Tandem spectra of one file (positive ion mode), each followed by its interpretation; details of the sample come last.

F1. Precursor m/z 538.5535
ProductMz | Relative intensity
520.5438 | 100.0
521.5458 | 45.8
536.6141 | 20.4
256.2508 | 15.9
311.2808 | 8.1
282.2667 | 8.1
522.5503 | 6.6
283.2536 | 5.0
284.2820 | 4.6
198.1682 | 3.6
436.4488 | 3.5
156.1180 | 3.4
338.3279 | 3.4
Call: Likely inorganic or metal-containing ion. Confidence 0.80. RT 8.5 min.

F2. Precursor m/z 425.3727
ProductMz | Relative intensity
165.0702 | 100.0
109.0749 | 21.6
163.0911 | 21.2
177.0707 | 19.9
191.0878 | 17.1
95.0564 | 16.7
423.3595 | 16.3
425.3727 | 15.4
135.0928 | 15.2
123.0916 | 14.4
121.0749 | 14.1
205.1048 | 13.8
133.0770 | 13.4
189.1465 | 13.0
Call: By mass alone: 165.0702 C13H9+, 123.0916 C7H11N2+. RT 7.4 min.

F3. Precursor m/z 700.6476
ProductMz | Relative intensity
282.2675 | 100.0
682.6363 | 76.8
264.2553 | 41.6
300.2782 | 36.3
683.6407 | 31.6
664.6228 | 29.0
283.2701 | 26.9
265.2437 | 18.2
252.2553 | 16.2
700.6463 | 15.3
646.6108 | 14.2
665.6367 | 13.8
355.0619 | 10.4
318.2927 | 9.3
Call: Ion formula probably C42H86NO6+. This scan alone may not settle the call. RT 7.4 min.

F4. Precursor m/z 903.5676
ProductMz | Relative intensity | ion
903.5679 | 100.0 | precursor
520.2439 | 57.8 | C29H34N3O6+
606.2834 | 52.4 | 
607.2861 | 24.2 | 
886.5622 | 21.3 | C55H74N4O6+•
575.2637 | 20.4 | C35H35N4O4+
521.2484 | 19.3 | 
519.2376 | 18.4 | 
492.2492 | 16.2 | C28H34N3O5+
661.3038 | 14.2 | 
460.2212 | 13.7 | C24H32N2O7+•
548.2745 | 11.5 | C31H38N3O6+
885.5565 | 10.9 | 
887.5677 | 10.2 | 
Call: Ion formula probably C55H75N4O7+. This scan alone may not settle the call. Confidence 0.55. RT 8.8 min.

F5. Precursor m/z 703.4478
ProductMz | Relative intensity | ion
551.3271 | 100.0 | 
607.3911 | 90.2 | C38H56O4P+ (loss of C4H9NaO)
495.2636 | 90.0 | C28H41NaO4P+
663.4544 | 61.3 | C42H64O4P+ (loss of HNaO)
439.1984 | 14.9 | 
701.4141 | 5.9 | 
496.2672 | 4.5 | 
383.1338 | 3.7 | 
552.3332 | 3.7 | 
Call: Ion formula probably C42H65NaO5P+. Confidence 0.87. RT 8.5 min.

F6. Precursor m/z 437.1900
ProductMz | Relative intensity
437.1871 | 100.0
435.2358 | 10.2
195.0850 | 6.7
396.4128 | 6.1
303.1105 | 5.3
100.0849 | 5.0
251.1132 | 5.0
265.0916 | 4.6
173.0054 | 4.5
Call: Ion formula probably C25H29N2O3S+. This scan alone may not settle the call. RT 9.0 min.

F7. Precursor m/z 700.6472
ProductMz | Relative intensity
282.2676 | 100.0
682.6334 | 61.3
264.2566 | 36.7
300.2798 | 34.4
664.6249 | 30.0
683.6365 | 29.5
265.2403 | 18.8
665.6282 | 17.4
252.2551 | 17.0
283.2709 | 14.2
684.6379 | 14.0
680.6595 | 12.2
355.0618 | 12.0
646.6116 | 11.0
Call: Ion formula probably C42H86NO6+. This scan alone may not settle the call. RT 7.4 min.

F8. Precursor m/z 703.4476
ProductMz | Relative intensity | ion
551.3271 | 100.0 | 
607.3906 | 90.7 | C38H56O4P+ (loss of C4H9NaO)
495.2625 | 88.4 | C28H41NaO4P+
663.4536 | 59.1 | C42H64O4P+ (loss of HNaO)
439.1980 | 20.8 | 
496.2667 | 6.9 | 
701.4103 | 5.5 | 
552.3315 | 5.3 | 
383.1317 | 4.3 | 
608.3939 | 3.1 | 
Call: Ion formula probably C42H65NaO5P+. Confidence 0.87. RT 8.5 min.

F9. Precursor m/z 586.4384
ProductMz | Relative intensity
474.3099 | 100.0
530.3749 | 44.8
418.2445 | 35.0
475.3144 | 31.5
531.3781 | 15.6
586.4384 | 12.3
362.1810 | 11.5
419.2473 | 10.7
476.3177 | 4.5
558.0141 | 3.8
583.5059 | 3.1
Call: Ion formula probably C36H61NO3P+. This scan alone may not settle the call. RT 7.9 min.

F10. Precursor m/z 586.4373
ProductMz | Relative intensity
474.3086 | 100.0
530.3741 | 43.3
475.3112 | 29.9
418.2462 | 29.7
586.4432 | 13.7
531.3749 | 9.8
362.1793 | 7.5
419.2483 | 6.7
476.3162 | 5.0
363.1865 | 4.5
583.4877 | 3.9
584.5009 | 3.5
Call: Ion formula probably C36H61NO3P+. This scan alone may not settle the call. RT 8.0 min.

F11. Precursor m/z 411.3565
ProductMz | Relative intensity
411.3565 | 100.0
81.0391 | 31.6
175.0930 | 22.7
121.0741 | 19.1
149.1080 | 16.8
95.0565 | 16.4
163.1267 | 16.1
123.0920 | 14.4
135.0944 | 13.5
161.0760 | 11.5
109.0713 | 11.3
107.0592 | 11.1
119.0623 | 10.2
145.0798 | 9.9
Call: By mass alone: 123.0920 C7H11N2+. RT 7.9 min.

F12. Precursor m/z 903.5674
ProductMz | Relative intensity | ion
903.5673 | 100.0 | precursor
520.2441 | 55.9 | C29H34N3O6+
606.2834 | 51.5 | 
661.3016 | 28.8 | C39H41N4O6+
575.2639 | 27.6 | C35H35N4O4+
607.2866 | 21.1 | 
886.5632 | 19.0 | 
521.2474 | 18.0 | 
519.2377 | 16.9 | 
492.2495 | 14.9 | C28H34N3O5+
460.2214 | 12.5 | C24H32N2O7+•
662.3066 | 12.4 | 
576.2675 | 10.7 | 
593.2747 | 10.7 | C35H37N4O5+
Call: Likely formula C55H74N4O7 ([M+H]+, ion C55H75N4O7+). This scan alone may not settle the call. Confidence 0.85. RT 8.8 min.

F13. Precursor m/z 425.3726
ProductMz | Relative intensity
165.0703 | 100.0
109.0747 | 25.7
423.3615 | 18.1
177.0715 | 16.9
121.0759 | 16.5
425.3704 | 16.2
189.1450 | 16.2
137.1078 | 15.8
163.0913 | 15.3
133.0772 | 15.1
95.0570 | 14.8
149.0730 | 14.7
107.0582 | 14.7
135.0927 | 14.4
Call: By mass alone: 165.0703 C13H9+, 137.1078 C8H13N2+, 121.0759 C7H9N2+. RT 7.4 min.

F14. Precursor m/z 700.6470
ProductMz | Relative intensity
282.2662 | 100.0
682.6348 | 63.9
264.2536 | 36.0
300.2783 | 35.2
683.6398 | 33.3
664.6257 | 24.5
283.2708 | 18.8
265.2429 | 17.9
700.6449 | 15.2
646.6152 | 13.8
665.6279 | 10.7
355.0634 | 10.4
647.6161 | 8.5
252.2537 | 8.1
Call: Ion formula probably C42H86NO6+. This scan alone may not settle the call. RT 7.4 min.

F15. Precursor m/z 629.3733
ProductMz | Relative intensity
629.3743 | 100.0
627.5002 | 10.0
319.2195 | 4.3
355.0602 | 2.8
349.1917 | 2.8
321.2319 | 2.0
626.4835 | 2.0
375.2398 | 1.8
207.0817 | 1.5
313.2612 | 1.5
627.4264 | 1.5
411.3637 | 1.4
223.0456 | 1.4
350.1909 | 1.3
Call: Ion formula probably C38H55NaO4P+. Another ion of the same compound would help confirm this. RT 7.8 min.

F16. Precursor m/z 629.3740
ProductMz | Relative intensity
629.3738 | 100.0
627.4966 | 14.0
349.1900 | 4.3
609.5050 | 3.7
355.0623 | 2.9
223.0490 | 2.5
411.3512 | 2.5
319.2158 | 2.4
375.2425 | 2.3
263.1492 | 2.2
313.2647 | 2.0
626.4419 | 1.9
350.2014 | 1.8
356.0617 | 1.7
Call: Ion formula probably C38H55NaO4P+. Another ion of the same compound would help confirm this. RT 7.7 min.

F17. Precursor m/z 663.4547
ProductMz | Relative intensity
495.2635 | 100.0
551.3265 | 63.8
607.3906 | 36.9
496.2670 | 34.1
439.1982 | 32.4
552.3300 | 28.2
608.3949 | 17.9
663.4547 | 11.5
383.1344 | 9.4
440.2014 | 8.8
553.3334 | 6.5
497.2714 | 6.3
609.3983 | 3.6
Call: Ion formula C42H64O4P+; adduct and structure open. RT 8.3 min.

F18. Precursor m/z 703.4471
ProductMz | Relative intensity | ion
551.3279 | 100.0 | C34H48O4P+ (loss of C8H17NaO)
607.3904 | 90.1 | 
495.2624 | 85.3 | C28H41NaO4P+
663.4541 | 52.3 | C42H64O4P+ (loss of HNaO)
439.2005 | 16.5 | C24H33NaO4P+
496.2653 | 7.1 | 
701.4083 | 6.6 | 
552.3274 | 3.6 | 
383.1351 | 3.1 | 
Call: Ion formula probably C42H65NaO5P+. Confidence 0.87. RT 8.4 min.

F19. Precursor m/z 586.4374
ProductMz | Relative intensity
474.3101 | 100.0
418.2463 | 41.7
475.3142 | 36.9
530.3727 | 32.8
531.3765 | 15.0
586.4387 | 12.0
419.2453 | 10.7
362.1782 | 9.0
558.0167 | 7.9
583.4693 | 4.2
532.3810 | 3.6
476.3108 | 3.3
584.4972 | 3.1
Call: Ion formula probably C36H61NO3P+. This scan alone may not settle the call. RT 7.9 min.

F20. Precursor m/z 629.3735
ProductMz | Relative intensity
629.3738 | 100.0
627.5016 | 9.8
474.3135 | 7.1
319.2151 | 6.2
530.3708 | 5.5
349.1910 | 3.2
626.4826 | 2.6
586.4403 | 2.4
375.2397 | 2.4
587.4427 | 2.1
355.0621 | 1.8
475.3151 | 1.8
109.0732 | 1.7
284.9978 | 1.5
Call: Ion formula probably C38H55NaO4P+. Another ion of the same compound would help confirm this. RT 7.8 min.

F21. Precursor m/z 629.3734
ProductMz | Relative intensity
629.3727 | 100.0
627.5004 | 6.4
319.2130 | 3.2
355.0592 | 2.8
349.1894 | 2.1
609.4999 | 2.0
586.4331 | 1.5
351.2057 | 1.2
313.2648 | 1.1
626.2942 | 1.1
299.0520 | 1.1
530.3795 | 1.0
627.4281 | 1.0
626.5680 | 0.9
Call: Ion formula probably C38H55NaO4P+. Another ion of the same compound would help confirm this. RT 7.8 min.

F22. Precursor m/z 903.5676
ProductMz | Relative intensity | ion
903.5674 | 100.0 | precursor
520.2443 | 58.4 | C29H34N3O6+
606.2832 | 51.5 | 
661.3024 | 36.8 | C39H41N4O6+
575.2643 | 34.1 | C35H35N4O4+
607.2864 | 22.3 | 
521.2478 | 20.3 | 
519.2365 | 19.8 | 
886.5637 | 17.6 | 
662.3064 | 17.1 | 
492.2491 | 14.4 | C28H34N3O5+
576.2672 | 12.6 | 
460.2207 | 12.5 | C24H32N2O7+•
548.2755 | 11.2 | C31H38N3O6+
Call: Likely formula C55H74N4O7 ([M+H]+, ion C55H75N4O7+). This scan alone may not settle the call. Confidence 0.74. RT 8.9 min.

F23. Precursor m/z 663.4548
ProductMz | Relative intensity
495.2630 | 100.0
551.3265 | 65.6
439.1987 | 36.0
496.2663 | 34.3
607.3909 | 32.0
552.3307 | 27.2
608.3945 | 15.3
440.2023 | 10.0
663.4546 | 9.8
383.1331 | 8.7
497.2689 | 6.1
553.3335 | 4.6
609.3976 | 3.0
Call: Ion formula C42H64O4P+; adduct and structure open. This scan alone may not settle the call. RT 8.3 min.

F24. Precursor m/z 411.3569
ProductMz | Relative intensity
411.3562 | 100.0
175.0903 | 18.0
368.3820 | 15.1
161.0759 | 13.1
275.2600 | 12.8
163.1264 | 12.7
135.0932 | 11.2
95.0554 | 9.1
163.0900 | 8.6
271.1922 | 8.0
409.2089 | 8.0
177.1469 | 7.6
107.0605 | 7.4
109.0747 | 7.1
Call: By mass alone: 107.0605 C6H7N2+. RT 7.8 min.

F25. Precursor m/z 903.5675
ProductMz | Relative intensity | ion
903.5673 | 100.0 | precursor
661.3036 | 53.0 | 
575.2646 | 46.0 | C35H35N4O4+
520.2449 | 43.1 | C29H34N3O6+
606.2850 | 42.4 | C38H40NO6+
901.5480 | 24.8 | 
885.5562 | 22.3 | 
886.5638 | 20.3 | 
662.3074 | 19.6 | 
515.2415 | 17.7 | 
521.2478 | 17.3 | 
576.2635 | 17.2 | C36H36N2O5+•
607.2870 | 16.2 | 
519.2369 | 14.2 | C31H35O7+
Call: Ion formula probably C55H75N4O7+. This spectrum alone may not be enough to confirm it. Confidence 0.50. RT 8.6 min.

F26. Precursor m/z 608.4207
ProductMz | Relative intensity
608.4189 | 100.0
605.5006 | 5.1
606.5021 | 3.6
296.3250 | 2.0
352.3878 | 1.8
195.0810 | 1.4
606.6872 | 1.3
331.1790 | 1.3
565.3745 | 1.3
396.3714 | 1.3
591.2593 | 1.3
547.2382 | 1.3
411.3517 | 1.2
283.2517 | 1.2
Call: Ion formula probably C36H60NNaO3P+. Another ion of the same compound would help confirm this. RT 7.9 min.

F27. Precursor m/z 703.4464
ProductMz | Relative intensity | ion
551.3268 | 100.0 | 
607.3914 | 90.0 | C38H56O4P+ (loss of C4H9NaO)
495.2630 | 83.3 | C28H41NaO4P+
663.4532 | 62.8 | 
439.1974 | 17.0 | 
701.4128 | 10.6 | 
496.2660 | 7.4 | 
552.3387 | 3.6 | 
Call: Ion formula probably C42H65NaO5P+. Confidence 0.87. RT 8.4 min.

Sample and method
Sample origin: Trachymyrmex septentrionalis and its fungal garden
Acquired on: impact HD
Study design: Extracts of Trachymyrmex septentrionalis fungus gardens were collected on sampling trips in New Jersey (2017) and North Carolina (2019) and profiled by LC-MS/MS. The design is observational, comparing sampling region and garden chamber, with blanks, QC and standards included.
Latitude and longitude as deposited: 35.86 N, 78.76 W
Extract: dichloromethane:methanol 2:1
Material: fungus garden
Study: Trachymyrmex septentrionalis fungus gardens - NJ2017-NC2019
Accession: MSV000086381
